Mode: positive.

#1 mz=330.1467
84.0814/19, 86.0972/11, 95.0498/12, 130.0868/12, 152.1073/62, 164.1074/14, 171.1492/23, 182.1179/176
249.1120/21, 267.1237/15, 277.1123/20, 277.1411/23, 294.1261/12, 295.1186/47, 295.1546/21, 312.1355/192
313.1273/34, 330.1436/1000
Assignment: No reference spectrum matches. Formula: undetermined. Small ions: 164.1074 C10H14NO+, 152.1073 C9H14NO+, 130.0868 C6H12NO2+, 95.0498 C6H7O+, 86.0972 C5H12N+, 84.0814 C5H10N+. Observed at 3.9 min.

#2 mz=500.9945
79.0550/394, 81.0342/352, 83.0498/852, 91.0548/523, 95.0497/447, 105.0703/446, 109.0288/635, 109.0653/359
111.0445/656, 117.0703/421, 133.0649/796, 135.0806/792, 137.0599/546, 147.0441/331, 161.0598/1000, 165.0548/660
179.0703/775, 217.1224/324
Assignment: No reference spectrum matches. Formula: undetermined. Small ions: 135.0806 C9H11O+, 117.0703 C9H9+, 111.0445 C6H7O2+, 109.0653 C7H9O+, 109.0288 C6H5O2+, 105.0703 C8H9+, 95.0497 C6H7O+, 91.0548 C7H7+, 83.0498 C5H7O+, 81.0342 C5H5O+, 79.0550 C6H7+. Often a marker: 91.0548 (benzyl or tropylium); isomers are possible. Observed at 4.0 min.

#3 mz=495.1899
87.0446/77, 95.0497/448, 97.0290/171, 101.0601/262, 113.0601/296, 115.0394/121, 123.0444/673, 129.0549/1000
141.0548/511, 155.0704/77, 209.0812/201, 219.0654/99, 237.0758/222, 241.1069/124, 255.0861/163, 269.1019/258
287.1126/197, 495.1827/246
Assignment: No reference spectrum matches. Formula: undetermined. Small ions: 155.0704 C8H11O3+, 141.0548 C7H9O3+, 129.0549 C6H9O3+, 123.0444 C7H7O2+, 115.0394 C5H7O3+, 113.0601 C6H9O2+, 101.0601 C5H9O2+, 97.0290 C5H5O2+, 95.0497 C6H7O+, 87.0446 C4H7O2+. Observed at 4.0 min.

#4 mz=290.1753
95.0499/13 C6H7O+ (C11H17NO2 lost), 109.0658/13 C7H9O+ (C10H15NO2 lost), 114.0553/14 C5H8NO2+ (C12H16O lost), 144.0809/16 C10H10N+ (C7H14O3 lost), 160.0759/51 C10H10NO+ (C7H14O2 lost), 168.1022/14 C9H14NO2+ (C8H10O lost), 169.0863/40 C9H13O3+ (C8H11N lost), 177.1028/62
179.0700/13 C10H11O3+ (C7H13N lost), 227.1268/15, 237.1109/14, 245.1293/14, 255.1205/13, 258.1297/21, 272.1316/15, 272.1655/42 C17H22NO2+ (H2O lost)
273.1240/22, 290.1758/1000 C17H24NO3+ precursor
Assignment: Best ion formula, uncertain: C17H24NO3+. Observed at 3.9 min.

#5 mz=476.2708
87.0447/73 C4H7O2+, 89.0603/1000 C4H9O2+, 131.0705/33, 133.0861/666, 177.1123/163 C8H17O4+, 459.2806/112
Assignment: C19H42NO12+; most likely C19H38O12 as [M+NH4]+. No structure assigned. Observed at 3.9 min.
Chance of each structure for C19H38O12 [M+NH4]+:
  OCCOCCOCCOCCOCCOCCOCCOC1OCC(O)C(O)C1O (in silico), p=14%
  OCCOCCOCCOCCOCCOCCOCCOC1OC(CO)C(O)C1O (in silico), p=3%
  not listed, p=83%

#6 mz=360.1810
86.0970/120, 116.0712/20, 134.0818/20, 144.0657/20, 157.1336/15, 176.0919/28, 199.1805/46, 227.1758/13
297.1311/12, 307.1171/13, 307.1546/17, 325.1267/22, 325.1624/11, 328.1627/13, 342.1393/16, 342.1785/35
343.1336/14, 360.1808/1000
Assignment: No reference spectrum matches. Formula: undetermined. Small ions: 144.0657 C6H10NO3+, 134.0818 C5H12NO3+, 116.0712 C5H10NO2+, 86.0970 C5H12N+. Often a marker: 86.0970 (leucine or isoleucine immonium); isomers are possible. Observed at 4.0 min.

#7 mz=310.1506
85.0290/13 C4H5O2+, 99.0445/12 C5H7O2+, 122.0603/26, 124.0760/45, 127.0393/17 C6H7O3+ (C6H17NO5 lost), 138.0916/26, 139.0391/181 C7H7O3+ (C5H17NO5 lost), 145.0860/13
151.0390/15 C8H7O3+ (C4H17NO5 lost), 183.0653/28 C9H11O4+ (C3H13NO4 lost), 211.0603/14 C10H11O5+ (C2H13NO3 lost), 243.0864/55 C11H15O6+ (CH9NO2 lost), 248.1289/17, 250.1286/30 C10H20NO6+ (C2H4O2 lost), 292.1404/16 C12H22NO7+ (H2O lost), 292.1916/14
293.1497/281, 310.1515/1000 C12H24NO8+ precursor
Assignment: C12H24NO8+; most likely C12H20O8 as [M+NH4]+. No structure assigned. A better scan would help confirm this. Observed at 4.0 min.

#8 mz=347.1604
241.0974/198 C14H13N2O2+ (C4H10O3 lost), 242.1049/56, 255.1132/46 C15H15N2O2+ (C3H8O3 lost), 283.1079/51 C16H15N2O3+ (C2H8O2 lost), 287.1394/43 C16H19N2O3+ (C2H4O2 lost), 315.1342/1000 C17H19N2O4+ (CH4O lost), 347.1605/333 C18H23N2O5+ precursor
Assignment: Tentatively COc1cc(-c2nc3c(n2O)C(=O)CC(C)(C)C3)cc(OC)c1OC or a related isomer (C18H22N2O5, [M+H]+). Observed at 3.8 min.

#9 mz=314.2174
80.0502/444, 89.0602/103 C4H9O2+, 97.0654/147 C6H9O+, 98.0605/1000, 103.0759/108 C5H11O2+, 123.0809/79 C8H11O+ (C5H21NO6 lost), 125.0601/94 C7H9O2+ (C6H23NO5 lost), 133.0866/101
143.0708/76 C7H11O3+ (C6H21NO4 lost), 157.1017/83 C12H13+ (CH19NO7 lost), 158.0815/142 C7H12NO3+ (C6H20O4 lost), 233.1175/129, 251.1276/99, 261.1107/120, 279.1229/288, 282.1714/81
296.1864/86, 297.1317/361
Assignment: The ion is C13H32NO7+. A better scan would help confirm this. Observed at 3.7 min.

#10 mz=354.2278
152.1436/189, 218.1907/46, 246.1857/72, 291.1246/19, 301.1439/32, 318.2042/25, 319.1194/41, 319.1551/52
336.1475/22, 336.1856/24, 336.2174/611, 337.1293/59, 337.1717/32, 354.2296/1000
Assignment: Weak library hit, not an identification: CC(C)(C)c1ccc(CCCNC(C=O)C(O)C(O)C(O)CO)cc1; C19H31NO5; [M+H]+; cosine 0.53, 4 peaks. Candidate ion formulas, none certain: C19H32NO5+ (score 0.95, explains 59%). If right, neutral C19H31NO5, [M+H]+. Assuming C19H32NO5+: fragment formulas: 336.2174 C19H30NO4+, 246.1857 C16H24NO+, 218.1907 C15H24N+, 152.1436 C10H18N+. Neutral losses: H2O to 336.2174. Observed at 3.9 min.

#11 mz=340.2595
96.0813/250 C6H10N+, 113.1077/127 C6H13N2+, 114.0917/271 C6H12NO+, 209.1649/570 C12H21N2O+ (C6H13NO2 lost), 226.1916/73 C12H24N3O+ (C6H10O2 lost), 227.1755/240 C12H23N2O2+ (C6H11NO lost), 322.2490/1000, 340.2591/831 C18H34N3O3+ precursor
Assignment: The ion is C18H34N3O3+. Observed at 3.7 min.

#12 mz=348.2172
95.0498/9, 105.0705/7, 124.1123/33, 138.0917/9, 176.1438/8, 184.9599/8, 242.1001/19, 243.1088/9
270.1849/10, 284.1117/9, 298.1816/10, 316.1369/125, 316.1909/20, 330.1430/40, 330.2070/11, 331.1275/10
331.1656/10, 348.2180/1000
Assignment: Best ion formula, uncertain: C20H30NO4+. A better scan would help confirm this. Observed at 3.7 min.

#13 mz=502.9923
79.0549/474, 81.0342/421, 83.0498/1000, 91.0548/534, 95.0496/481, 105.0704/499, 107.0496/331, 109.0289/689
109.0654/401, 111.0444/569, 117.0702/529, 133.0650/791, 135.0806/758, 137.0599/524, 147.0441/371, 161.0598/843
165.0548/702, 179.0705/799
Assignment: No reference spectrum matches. Candidate ion formulas, none certain: C17H11O18+ (score 0.17, explains 100%). Small ions: 135.0806 C9H11O+, 117.0702 C9H9+, 111.0444 C6H7O2+, 109.0654 C7H9O+, 109.0289 C6H5O2+, 107.0496 C7H7O+, 105.0704 C8H9+, 95.0496 C6H7O+, 91.0548 C7H7+, 83.0498 C5H7O+, 81.0342 C5H5O+, 79.0549 C6H7+. Often a marker: 91.0548 (benzyl or tropylium); isomers are possible. Observed at 4.0 min.

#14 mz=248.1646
84.0815/15 C5H10N+ (C10H12O2 lost), 132.0811/7 C9H10N+ (C6H12O2 lost), 133.0888/8, 160.0756/7 C10H10NO+ (C5H12O lost), 160.1116/11, 188.0708/8, 188.1069/19 C12H14NO+ (C3H8O lost), 188.1436/11 C13H18N+ (C2H4O2 lost)
192.1027/10 C11H14NO2+ (C4H8 lost), 202.1227/13 C13H16NO+ (C2H6O lost), 202.1586/14, 210.1855/22, 216.1020/19, 216.1378/10, 230.0309/8, 230.1172/26
230.1544/20 C15H20NO+ (H2O lost), 248.1648/1000 C15H22NO2+ precursor
Assignment: The ion is C15H22NO2+. Observed at 3.9 min.

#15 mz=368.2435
150.1289/27, 152.1435/33 C10H18N+, 176.1439/41 C12H18N+ (C8H16O5 lost), 191.1682/26, 204.1750/281 C14H22N+ (C6H12O5 lost), 260.2010/220 C17H26NO+ (C3H8O4 lost), 262.2171/72 C17H28NO+ (C3H6O4 lost), 287.1299/37
305.1382/44, 315.1259/47, 315.1609/35, 332.2225/28, 333.1365/100, 350.1714/42, 350.1954/31, 350.2330/755 C20H32NO4+ (H2O lost)
351.1457/155, 368.2455/1000 C20H34NO5+ precursor
Assignment: C20H34NO5+; most likely C20H33NO5 as [M+H]+. No structure assigned. Observed at 3.8 min.

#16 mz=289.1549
86.0970/70 C5H12N+, 116.0710/38, 144.0656/62 C6H10NO3+ (C10H11N lost), 176.0918/154, 214.1100/39, 229.1338/126 C14H17N2O+ (C2H4O2 lost), 242.1051/42, 257.1285/1000 C15H17N2O2+ (CH4O lost)
271.1078/32, 289.1558/322 C16H21N2O3+ precursor
Assignment: [M+H]+ of C16H20N2O3; best candidate, uncertain: COC(=O)c1ccc(C)cc1C1=NC(C)(C(C)C)C(=O)N1. Observed at 3.7 min.
Chance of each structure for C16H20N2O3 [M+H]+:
  COC(=O)c1ccc(C)cc1C1=NC(C)(C(C)C)C(=O)N1, p=61%
  Imazamethabenz methyl (meta), COC(=O)c1cc(C)ccc1C1=NC(C)(C(C)C)C(=O)N1, p=16%
  Rollipyrrole, C=CC1=C(C)C(=O)NC1(C=C1NC(=O)C(CC)=C1C)OC, p=6%
  CCC1=C(C)C(=O)NC1=Cc1[nH]c(C)c(C(=O)OC)c1C, p=4%
  not listed, p=13%

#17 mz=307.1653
124.0760/53 C7H10NO+ (C9H13NO3 lost), 136.0759/61 C8H10NO+ (C8H13NO3 lost), 139.0391/71 C7H7O3+ (C9H16N2O lost), 140.0706/104 C7H10NO2+ (C9H13NO2 lost), 155.0707/52 C8H11O3+ (C8H12N2O lost), 165.0546/47 C9H9O3+ (C7H14N2O lost), 169.0500/63 C8H9O4+ (C8H14N2 lost), 188.0707/52 C11H10NO2+ (C5H13NO2 lost)
205.0973/48 C11H13N2O2+ (C5H10O2 lost), 220.0968/83 C12H14NO3+ (C4H9NO lost), 233.1290/96 C13H17N2O2+ (C3H6O2 lost), 247.1447/143 C14H19N2O2+ (C2H4O2 lost), 248.1284/290 C14H18NO3+ (C2H5NO lost), 275.1391/374, 289.1186/61, 289.1551/210 C16H21N2O3+ (H2O lost)
290.1401/52 C16H20NO4+ (NH3 lost), 307.1665/1000 C16H23N2O4+ precursor
Assignment: The ion is C16H23N2O4+. Observed at 3.9 min.

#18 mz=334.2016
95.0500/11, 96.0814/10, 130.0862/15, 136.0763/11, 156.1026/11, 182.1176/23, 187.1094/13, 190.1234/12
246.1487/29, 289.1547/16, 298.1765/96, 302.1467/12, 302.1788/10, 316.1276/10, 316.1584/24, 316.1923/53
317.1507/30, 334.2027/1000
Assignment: Best ion formula, uncertain: C19H28NO4+. Observed at 3.8 min.

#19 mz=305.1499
93.0706/39 C7H9+, 99.0811/42 C6H11O+, 107.0861/32 C8H11+ (C8H10N2O4 lost), 124.0760/107 C7H10NO+ (C9H11NO3 lost), 150.0552/482 C8H8NO2+ (C8H13NO2 lost), 161.1080/43 C10H13N2+ (C6H8O4 lost), 228.1033/36 C14H14NO2+ (C2H7NO2 lost), 245.1292/255 C14H17N2O2+ (C2H4O2 lost)
259.1083/31 C14H15N2O3+ (C2H6O lost), 259.1465/54, 260.1280/40, 261.1611/58 C15H21N2O2+ (CO2 lost), 273.1245/239 C15H17N2O3+ (CH4O lost), 273.1597/45, 287.1391/257, 287.1763/35
288.1245/39 C16H18NO4+ (NH3 lost), 305.1509/1000 C16H21N2O4+ precursor
Assignment: C16H21N2O4+; most likely C16H20N2O4 as [M+H]+. No structure assigned. Observed at 3.9 min.
Chance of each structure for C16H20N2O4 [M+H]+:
  Tomaymycin, CC=C1CC2C(OC)Nc3cc(O)c(OC)cc3C(=O)N2C1, p=11%
  CCC1=C(C=C2NC(=O)C(CCC(=O)O)=C2C)NC(=O)C1C, p=9%
  CCC1C(=O)NC(C=C2NC(=O)C(CCC(=O)O)=C2C)=C1C, p=5%
  not listed, p=75%

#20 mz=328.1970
87.0446/32, 89.0604/264 C4H9O2+, 117.0551/1000 C5H9O3+, 133.0863/148, 161.0812/81 C7H13O4+ (C6H17NO4 lost), 177.1125/49 C8H17O4+ (C5H13NO4 lost), 247.1335/50, 254.1754/37
275.1284/59, 293.1038/39, 293.1396/91, 311.1148/43, 311.1453/42, 311.1707/108 C13H27O8+ (NH3 lost)
Assignment: Tentatively COC(=O)COCCOCCOCCOCCOCCO or a related isomer (C13H26O8, [M+NH4]+). Observed at 3.8 min.
Chance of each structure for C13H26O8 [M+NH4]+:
  COC(=O)COCCOCCOCCOCCOCCO, p=24%
  not listed, p=76%

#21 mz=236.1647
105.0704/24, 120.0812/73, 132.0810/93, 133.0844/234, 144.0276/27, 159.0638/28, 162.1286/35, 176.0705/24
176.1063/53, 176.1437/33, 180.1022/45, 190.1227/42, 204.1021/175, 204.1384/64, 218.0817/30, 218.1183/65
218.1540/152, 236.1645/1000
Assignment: The ion is C14H22NO2+. Observed at 4.0 min.

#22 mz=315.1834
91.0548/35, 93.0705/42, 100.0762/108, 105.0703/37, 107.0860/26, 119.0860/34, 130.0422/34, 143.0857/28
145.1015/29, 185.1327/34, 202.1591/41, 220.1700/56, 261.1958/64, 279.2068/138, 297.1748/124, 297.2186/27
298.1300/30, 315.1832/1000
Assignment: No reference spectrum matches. Candidate ion formulas, none certain: C16H28ClN2O2+ (score 0.16, explains 82%). Neutral losses: H2O to 297.1748, HCl to 279.2068. Small ions: 143.0857 C11H11+, 119.0860 C9H11+, 107.0860 C8H11+, 105.0703 C8H9+, 100.0762 C5H10NO+, 93.0705 C7H9+, 91.0548 C7H7+. Often a marker: 91.0548 (benzyl or tropylium); isomers are possible. Observed at 4.1 min.

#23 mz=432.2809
87.0447/61 C4H7O2+, 89.0603/1000 C4H9O2+ (*CCOCCO), 133.0862/680, 177.1124/169 C8H17O4+ (*CCOCCOCCOCCO), 415.2540/156 C18H39O10+ (NH3 lost)
Assignment: [M+NH4]+ of C18H38O10, probably Nonaethylene glycol, OCCOCCOCCOCCOCCOCCOCCOCCOCCO. Observed at 3.8 min.
Chance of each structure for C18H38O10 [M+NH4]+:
  Nonaethylene glycol, OCCOCCOCCOCCOCCOCCOCCOCCOCCO, p=88%
  not listed, p=12%

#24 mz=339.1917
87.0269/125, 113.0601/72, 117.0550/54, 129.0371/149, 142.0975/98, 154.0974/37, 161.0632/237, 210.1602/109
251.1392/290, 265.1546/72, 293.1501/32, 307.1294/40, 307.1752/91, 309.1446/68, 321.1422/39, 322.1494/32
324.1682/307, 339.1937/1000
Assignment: Best ion formula, uncertain: C17H27N2O5+. A better scan would help confirm this. Observed at 4.1 min.

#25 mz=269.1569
87.0268/40 C4H7S+ (C11H18O2 lost), 93.0704/42 C7H9+ (C8H16O2S lost), 97.0112/56 C5H5S+ (C10H20O2 lost), 101.0425/77 C5H9S+ (C10H16O2 lost), 105.0702/37 C8H9+ (C7H16O2S lost), 107.0860/54 C8H11+ (C7H14O2S lost), 113.0422/52 C6H9S+ (C9H16O2 lost), 119.0858/43 C9H11+ (C6H14O2S lost)
133.1016/37, 141.0370/163 C7H9OS+ (C8H16O lost), 161.1325/58 C12H17+ (C3H8O2S lost), 195.1205/292 C12H19S+ (C3H6O2 lost), 209.1296/88, 224.1281/52, 237.1279/68, 251.1767/39
252.1216/54, 269.1575/1000 C15H25O2S+ precursor
Assignment: Best ion formula, uncertain: C15H25O2S+. Observed at 4.0 min.

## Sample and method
Source given for the study: environmental samples
Mass spectrometer: Q Exactive
Sample: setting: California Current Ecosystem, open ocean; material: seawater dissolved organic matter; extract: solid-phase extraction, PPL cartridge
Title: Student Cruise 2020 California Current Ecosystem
